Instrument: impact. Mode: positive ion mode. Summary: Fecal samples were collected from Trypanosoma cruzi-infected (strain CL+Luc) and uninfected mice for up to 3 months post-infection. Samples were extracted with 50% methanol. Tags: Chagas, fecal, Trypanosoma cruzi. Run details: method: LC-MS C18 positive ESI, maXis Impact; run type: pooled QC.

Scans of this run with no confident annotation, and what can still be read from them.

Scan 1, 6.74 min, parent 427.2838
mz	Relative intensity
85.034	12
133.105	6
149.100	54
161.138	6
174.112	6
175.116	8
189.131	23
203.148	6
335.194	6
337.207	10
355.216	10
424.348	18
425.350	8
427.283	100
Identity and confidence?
Tentative composition C25H40NaO4+. Another ion of the same compound would help confirm this. Much of the strong signal is not assigned to this ion.

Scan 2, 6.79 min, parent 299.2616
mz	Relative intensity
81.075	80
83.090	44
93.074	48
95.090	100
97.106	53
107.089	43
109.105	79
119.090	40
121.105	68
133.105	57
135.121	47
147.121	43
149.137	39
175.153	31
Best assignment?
Ion formula C18H35O3+; adduct and structure open. A better scan would help confirm this. Much of the strong signal is not assigned to this ion.

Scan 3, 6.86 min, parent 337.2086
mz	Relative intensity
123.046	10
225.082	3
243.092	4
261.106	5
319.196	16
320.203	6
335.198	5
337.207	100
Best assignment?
Neutral losses: H2O to 319.196. Candidate ion formulas, none certain: C17H29N4OS+ 0.21. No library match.

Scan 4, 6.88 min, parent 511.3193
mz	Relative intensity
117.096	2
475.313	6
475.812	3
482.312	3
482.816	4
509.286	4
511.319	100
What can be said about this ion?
Ion formula C26H49NaO6P+; adduct and structure open. Another ion of the same compound would help confirm this.

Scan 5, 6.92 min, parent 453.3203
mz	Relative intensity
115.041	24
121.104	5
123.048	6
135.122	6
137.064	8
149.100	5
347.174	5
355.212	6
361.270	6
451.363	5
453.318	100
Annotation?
Ion formula C24H46NaO6+; adduct and structure open. A better scan would help confirm this.

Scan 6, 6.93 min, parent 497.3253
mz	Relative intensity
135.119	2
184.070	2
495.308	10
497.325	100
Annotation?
Tentative composition C29H46NaO5+. A better scan would help confirm this.

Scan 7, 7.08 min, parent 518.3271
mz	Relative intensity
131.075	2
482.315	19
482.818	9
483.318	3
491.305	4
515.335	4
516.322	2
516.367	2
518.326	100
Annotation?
Tentative composition C26H49NO7P+. A better scan would help confirm this.

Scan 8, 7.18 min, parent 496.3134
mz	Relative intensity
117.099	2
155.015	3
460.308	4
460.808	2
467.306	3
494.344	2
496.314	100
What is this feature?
Tentative composition C24H48O8P+. The selected precursor is its M+1 isotope peak.

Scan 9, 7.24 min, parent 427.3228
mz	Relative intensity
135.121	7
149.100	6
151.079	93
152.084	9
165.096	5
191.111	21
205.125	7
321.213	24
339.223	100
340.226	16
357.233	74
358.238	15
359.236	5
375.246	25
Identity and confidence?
Tentative composition C28H43O3+. Much of the strong signal is not assigned to this ion.

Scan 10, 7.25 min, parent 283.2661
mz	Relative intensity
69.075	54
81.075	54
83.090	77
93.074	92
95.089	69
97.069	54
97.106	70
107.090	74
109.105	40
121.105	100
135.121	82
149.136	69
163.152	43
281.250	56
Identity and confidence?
Ion formula C18H35O2+; adduct and structure open. A better scan would help confirm this. Much of the strong signal is not assigned to this ion.

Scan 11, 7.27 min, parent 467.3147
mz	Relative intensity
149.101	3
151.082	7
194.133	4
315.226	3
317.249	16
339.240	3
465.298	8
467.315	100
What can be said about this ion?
Tentative composition C28H44NaO4+. A better scan would help confirm this.

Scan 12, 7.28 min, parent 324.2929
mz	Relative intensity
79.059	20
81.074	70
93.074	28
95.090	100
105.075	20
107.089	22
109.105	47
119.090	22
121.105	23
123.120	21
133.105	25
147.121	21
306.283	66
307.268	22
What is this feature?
Tentative composition C20H38NO2+. A better scan would help confirm this. Much of the strong signal is not assigned to this ion.

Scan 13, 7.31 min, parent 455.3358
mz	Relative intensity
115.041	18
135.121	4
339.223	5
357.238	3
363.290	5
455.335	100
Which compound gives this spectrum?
Tentative composition C24H48NaO6+. Confidence 0.64.
Assigned peaks: 115.041 = C5H7O3+ | 455.335 = C24H48NaO6+ precursor

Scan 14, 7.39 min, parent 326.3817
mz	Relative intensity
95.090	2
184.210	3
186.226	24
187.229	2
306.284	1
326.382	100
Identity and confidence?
Tentative composition C22H48N+. A better scan would help confirm this.

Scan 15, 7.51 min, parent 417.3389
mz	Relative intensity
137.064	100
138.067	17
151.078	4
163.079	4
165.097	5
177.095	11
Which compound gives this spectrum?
Ion formula C27H45O3+; adduct and structure open. A better scan would help confirm this. Much of the strong signal is not assigned to this ion.

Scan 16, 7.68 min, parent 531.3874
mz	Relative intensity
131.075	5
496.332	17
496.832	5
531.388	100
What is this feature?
Tentative composition C27H56NaO8+. Another ion of the same compound would help confirm this.

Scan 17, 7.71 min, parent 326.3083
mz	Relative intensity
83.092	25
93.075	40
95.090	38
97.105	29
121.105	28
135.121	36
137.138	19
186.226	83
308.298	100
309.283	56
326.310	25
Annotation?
Tentative composition C20H40NO2+.

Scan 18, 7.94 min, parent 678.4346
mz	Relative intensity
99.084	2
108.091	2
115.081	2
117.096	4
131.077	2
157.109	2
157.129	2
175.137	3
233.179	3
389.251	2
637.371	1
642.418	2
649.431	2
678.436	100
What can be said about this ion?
Neutral losses: 2 H2O to 642.418. No confident formula. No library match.

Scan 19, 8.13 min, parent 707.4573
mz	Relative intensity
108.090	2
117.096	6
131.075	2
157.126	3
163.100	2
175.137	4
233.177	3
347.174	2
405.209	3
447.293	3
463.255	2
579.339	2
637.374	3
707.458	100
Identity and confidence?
Tentative composition C34H68NaO13+. A better scan would help confirm this.

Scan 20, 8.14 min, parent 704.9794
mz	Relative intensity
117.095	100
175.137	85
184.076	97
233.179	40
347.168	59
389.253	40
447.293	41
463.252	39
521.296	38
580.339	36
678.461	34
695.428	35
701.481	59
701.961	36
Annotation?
Candidate ion formulas, none certain: C18H21BrF2KN4O16+ 1.00. The first would be C18H21BrF2N4O16 as [M+K]+. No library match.

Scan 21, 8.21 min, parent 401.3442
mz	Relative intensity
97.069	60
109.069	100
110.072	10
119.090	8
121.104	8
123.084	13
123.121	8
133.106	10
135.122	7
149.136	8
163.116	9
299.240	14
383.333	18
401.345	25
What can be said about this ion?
C27H45O2+; most likely C27H44O2 as [M+H]+. No structure assigned. Much of the strong signal is not assigned to this ion.

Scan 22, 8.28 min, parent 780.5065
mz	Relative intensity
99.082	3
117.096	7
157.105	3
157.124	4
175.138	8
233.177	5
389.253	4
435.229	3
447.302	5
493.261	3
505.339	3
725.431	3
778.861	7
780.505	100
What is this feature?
No confident formula. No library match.

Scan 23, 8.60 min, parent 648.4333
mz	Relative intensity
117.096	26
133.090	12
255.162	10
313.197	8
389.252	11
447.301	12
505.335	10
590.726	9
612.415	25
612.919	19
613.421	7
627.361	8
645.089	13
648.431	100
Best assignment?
Neutral losses: 2 H2O to 612.415. No confident formula. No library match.

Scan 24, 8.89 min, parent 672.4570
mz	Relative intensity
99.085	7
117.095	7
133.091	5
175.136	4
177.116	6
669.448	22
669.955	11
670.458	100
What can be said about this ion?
Tentative composition C32H66NO13+. The call may need more than this one scan. Much of the strong signal is not assigned to this ion.

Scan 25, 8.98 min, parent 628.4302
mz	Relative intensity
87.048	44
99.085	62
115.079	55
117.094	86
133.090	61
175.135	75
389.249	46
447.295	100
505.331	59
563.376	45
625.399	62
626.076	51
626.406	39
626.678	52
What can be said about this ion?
Likely siloxane background ion. A better scan would help confirm this. Confidence 0.93.

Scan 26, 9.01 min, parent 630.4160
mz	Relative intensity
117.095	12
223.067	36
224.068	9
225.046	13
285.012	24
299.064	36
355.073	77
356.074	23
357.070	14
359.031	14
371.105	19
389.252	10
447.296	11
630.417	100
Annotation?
Likely siloxane background ion. Confidence 0.95.

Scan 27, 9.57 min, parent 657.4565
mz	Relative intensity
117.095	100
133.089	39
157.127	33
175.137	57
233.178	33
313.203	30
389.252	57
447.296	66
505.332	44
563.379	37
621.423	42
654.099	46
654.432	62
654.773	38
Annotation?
Tentative composition C34H66NaO10+. The call may need more than this one scan. Much of the strong signal is not assigned to this ion.

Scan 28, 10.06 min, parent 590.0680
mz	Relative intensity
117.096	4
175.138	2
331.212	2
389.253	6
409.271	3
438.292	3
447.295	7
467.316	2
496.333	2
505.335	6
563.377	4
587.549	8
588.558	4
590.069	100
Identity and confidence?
Likely inorganic or metal-containing ion. A better scan would help confirm this. Confidence 0.78.

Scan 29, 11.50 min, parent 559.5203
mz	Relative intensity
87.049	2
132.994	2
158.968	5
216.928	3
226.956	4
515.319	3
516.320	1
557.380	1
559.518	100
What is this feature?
Likely inorganic or metal-containing ion. Confidence 0.80.
